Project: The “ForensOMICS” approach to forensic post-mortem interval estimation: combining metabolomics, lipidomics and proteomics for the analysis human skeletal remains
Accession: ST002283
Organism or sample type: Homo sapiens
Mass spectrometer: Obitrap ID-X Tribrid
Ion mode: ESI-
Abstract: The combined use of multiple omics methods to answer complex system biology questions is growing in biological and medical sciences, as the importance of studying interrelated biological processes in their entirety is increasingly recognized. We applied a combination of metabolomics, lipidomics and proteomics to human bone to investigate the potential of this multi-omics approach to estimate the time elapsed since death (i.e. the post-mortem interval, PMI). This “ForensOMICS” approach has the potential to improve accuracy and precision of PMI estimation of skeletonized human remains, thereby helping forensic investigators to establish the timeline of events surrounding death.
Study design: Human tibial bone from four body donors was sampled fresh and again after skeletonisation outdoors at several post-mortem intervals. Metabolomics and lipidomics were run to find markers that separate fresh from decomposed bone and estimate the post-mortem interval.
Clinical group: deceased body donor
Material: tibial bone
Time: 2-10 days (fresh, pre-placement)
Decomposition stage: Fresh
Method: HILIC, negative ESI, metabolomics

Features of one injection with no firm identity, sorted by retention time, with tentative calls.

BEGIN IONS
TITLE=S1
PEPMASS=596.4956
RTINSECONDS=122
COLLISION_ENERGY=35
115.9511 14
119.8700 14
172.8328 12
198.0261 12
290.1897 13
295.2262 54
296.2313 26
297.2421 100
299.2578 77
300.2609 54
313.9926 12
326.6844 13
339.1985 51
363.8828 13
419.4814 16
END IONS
Best ion formula, uncertain: C36H67O6-. The selected precursor is its M+1 isotope peak. The spectrum may be mixed.

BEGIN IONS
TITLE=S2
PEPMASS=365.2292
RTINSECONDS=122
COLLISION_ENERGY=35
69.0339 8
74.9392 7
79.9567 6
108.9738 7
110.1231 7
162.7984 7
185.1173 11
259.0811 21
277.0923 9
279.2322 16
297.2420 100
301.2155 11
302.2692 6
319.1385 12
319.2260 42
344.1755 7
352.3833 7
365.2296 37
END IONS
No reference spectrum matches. Formula candidates: C21H33O5- (49% of fragment height).

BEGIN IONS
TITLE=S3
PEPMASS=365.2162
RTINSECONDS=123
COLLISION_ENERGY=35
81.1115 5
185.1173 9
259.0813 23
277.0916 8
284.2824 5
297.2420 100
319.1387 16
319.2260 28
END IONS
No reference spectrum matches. Formula candidates: C21H33O3S- (53% of fragment height). The spectrum may be mixed.

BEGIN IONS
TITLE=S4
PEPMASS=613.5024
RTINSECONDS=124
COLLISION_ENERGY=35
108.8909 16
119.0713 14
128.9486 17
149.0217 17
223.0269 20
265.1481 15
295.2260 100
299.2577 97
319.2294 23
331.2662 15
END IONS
Fragment formulas: 319.2294 C20H31O3-, 299.2577 C18H35O3-, 295.2260 C18H31O3-. Best ion formula, uncertain: C36H69O7-.

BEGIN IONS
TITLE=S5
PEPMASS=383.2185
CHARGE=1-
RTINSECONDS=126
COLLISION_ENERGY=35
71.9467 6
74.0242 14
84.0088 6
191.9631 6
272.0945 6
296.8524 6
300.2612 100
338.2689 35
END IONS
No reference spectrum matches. No formula scored well.

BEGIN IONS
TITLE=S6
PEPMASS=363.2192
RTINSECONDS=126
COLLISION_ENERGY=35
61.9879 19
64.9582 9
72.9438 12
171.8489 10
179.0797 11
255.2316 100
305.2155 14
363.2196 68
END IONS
Peaks explained: 305.2155 C16H33O3S-, 255.2316 C16H31O2-. Best ion formula, uncertain: C18H35O5S-.

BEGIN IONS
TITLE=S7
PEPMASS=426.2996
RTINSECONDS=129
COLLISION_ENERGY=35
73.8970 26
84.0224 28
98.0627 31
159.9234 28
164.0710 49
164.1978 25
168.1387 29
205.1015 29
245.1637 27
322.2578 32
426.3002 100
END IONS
Best ion formula, uncertain: C27H40NO3-. This scan alone may not settle the call.

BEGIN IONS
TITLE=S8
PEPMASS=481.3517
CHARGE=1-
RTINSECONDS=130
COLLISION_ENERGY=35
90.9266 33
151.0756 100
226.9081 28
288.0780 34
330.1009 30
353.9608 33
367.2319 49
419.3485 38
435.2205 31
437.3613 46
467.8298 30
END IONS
The ion is C28H49O6-. This scan alone may not settle the call. Some main peaks are unassigned, so the spectrum may be mixed. The spectrum may be mixed.

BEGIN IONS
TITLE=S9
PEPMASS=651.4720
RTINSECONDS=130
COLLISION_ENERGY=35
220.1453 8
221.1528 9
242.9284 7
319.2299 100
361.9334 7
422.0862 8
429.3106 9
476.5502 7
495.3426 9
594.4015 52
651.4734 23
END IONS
Tentatively the lipid SM 27:0;O2 (C32H67N2O6P, [M+HCOO]-). This scan alone may not settle the call. The spectrum may be mixed.

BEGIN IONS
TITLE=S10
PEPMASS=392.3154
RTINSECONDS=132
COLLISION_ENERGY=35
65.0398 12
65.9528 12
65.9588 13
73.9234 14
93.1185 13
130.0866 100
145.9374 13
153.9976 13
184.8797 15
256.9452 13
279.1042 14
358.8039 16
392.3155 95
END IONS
The ion is C24H42NO3-. This scan alone may not settle the call.

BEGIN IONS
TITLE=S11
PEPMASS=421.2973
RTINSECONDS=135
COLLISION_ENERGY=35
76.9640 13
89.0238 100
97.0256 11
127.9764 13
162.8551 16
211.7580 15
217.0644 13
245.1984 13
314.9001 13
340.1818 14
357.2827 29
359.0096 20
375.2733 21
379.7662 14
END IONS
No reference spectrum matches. No formula scored well. The spectrum may be mixed.

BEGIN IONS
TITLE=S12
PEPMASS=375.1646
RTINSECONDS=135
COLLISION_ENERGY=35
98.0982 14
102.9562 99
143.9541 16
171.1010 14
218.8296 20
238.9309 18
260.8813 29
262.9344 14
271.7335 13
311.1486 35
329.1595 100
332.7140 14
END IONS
Best ion formula, uncertain: C17H27O9-. This scan alone may not settle the call. Some main peaks are unassigned, so the spectrum may be mixed. The spectrum may be mixed.

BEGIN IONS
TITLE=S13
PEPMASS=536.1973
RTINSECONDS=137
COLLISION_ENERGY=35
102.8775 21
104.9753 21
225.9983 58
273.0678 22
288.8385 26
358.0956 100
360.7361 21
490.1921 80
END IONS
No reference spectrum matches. No formula scored well. Neutral losses: CH2O2 to 490.1921.

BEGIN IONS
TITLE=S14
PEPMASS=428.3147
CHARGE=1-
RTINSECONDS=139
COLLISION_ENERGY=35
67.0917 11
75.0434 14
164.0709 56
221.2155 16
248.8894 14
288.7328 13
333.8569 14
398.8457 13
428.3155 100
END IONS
Tentatively the lipid FA 18:1 amide of phenylalanine (C27H43NO3, [M-H]-). This scan alone may not settle the call.

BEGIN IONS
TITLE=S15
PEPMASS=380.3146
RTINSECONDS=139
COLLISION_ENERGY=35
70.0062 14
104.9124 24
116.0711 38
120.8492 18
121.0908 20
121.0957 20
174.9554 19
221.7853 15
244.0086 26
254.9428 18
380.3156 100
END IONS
The ion is C23H42NO3-. This scan alone may not settle the call.
